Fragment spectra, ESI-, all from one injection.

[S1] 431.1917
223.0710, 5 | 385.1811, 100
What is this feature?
Ion formula probably C20H31O10-. This scan alone may not settle the call. Retention time: 38.8 min. CE 35.

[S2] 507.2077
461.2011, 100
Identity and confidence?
Ion formula probably C22H35O13-. Retention time: 38.9 min. CE 35.
Annotated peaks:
461.2011 C21H33O11- (CH2O2 lost)

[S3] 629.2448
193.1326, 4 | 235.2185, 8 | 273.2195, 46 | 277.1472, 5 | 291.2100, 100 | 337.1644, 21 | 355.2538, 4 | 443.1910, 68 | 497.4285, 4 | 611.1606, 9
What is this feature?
Ion formula probably C29H41O15-. This scan alone may not settle the call. Retention time: 39.1 min. CE 35.

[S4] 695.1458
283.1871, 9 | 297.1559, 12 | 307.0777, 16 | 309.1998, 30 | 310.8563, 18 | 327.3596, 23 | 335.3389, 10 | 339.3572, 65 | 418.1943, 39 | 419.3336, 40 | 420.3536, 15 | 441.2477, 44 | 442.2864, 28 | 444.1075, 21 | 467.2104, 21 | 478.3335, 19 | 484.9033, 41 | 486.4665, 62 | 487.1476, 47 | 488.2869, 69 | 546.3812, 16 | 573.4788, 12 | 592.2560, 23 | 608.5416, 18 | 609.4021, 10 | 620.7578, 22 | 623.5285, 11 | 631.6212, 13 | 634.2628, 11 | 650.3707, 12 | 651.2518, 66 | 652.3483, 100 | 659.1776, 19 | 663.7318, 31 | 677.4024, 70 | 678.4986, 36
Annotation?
Ion formula probably C30H31O19-. This scan alone may not settle the call. Much of the strong signal is not assigned to this ion. Retention time: 39.1 min. CE 35.

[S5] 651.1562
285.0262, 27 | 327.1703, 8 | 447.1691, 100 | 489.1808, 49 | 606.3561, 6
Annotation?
Composition C29H31O17-; not identified further. This scan alone may not settle the call. Retention time: 39.1 min. CE 35.

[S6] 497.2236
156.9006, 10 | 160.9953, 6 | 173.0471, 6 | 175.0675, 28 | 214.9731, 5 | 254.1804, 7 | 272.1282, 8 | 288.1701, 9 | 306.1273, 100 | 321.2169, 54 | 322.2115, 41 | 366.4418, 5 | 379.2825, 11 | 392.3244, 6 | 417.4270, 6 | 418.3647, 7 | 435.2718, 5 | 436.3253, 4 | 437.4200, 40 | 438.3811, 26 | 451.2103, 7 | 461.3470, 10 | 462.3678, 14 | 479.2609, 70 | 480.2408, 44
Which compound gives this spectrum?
Ion formula probably C21H37O13-. This scan alone may not settle the call. Much of the strong signal is not assigned to this ion. Retention time: 39.2 min. CE 35.

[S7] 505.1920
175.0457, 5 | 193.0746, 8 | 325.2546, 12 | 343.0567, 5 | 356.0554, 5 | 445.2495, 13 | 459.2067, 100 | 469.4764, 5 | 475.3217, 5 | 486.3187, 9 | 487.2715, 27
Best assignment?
Ion formula probably C22H33O13-. This scan alone may not settle the call. Much of the strong signal is not assigned to this ion. Retention time: 39.2 min. CE 35.

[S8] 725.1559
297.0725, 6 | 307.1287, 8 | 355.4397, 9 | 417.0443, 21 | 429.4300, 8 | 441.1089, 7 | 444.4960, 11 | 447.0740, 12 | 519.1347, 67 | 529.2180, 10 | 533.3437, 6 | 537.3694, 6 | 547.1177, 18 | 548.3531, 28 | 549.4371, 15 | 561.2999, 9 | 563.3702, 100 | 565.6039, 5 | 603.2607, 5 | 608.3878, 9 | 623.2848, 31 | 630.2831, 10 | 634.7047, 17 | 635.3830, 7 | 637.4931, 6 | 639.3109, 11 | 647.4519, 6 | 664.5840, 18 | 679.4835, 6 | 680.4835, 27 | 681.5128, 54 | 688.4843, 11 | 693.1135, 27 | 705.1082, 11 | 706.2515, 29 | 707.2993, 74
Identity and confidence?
Ion formula probably C31H33O20-. Much of the strong signal is not assigned to this ion. Retention time: 39.3 min. CE 35.

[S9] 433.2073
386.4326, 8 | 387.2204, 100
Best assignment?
Ion formula probably C20H33O10-. This scan alone may not settle the call. Much of the strong signal is not assigned to this ion. Retention time: 39.4 min. CE 35.

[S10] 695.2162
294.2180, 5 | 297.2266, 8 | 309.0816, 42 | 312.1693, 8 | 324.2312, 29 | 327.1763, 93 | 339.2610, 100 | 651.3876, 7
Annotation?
C32H39O17-; most likely C32H40O17 as [M-H]-. No structure assigned. This scan alone may not settle the call. Retention time: 39.5 min. CE 35.
Annotated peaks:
327.1763 C24H23O-
324.2312 C19H32O4-•
309.0816 C11H17O10-

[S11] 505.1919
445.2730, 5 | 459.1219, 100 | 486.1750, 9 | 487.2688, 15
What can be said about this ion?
Ion formula probably C22H33O13-. This scan alone may not settle the call. Much of the strong signal is not assigned to this ion. Retention time: 39.6 min. CE 35.

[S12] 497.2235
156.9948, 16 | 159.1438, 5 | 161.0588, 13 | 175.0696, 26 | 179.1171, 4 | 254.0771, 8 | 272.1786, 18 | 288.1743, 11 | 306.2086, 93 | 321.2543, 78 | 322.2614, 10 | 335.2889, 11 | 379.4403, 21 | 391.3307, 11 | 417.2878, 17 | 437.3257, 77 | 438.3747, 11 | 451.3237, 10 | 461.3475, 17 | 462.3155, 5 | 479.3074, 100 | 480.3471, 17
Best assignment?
Ion formula probably C21H37O13-. This scan alone may not settle the call. Much of the strong signal is not assigned to this ion. Retention time: 39.8 min. CE 35.

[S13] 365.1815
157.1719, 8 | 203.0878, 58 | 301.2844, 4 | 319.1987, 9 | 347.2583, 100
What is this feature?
Composition C16H29O9-; not identified further. This scan alone may not settle the call. Much of the strong signal is not assigned to this ion. Retention time: 39.9 min. CE 35.

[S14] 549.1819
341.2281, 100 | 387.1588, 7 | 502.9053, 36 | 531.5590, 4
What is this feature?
Ion formula probably C23H33O15-. This scan alone may not settle the call. Much of the strong signal is not assigned to this ion. Retention time: 40.0 min. CE 35.

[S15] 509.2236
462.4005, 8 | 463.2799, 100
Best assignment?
Composition C22H37O13-; not identified further. This scan alone may not settle the call. Much of the strong signal is not assigned to this ion. Retention time: 40.0 min. CE 35.

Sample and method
Listed for the study as a whole: Petroselinum crispum, blank sample
Acquired on: LTQ-FT (Thermo Fisher Scientific)
Run details: tissue: shoot; organism: Petroselinum crispum; cultivar: Paramount; treatment: cultivation shelf grown
Project: LC-MS analysis of parsley
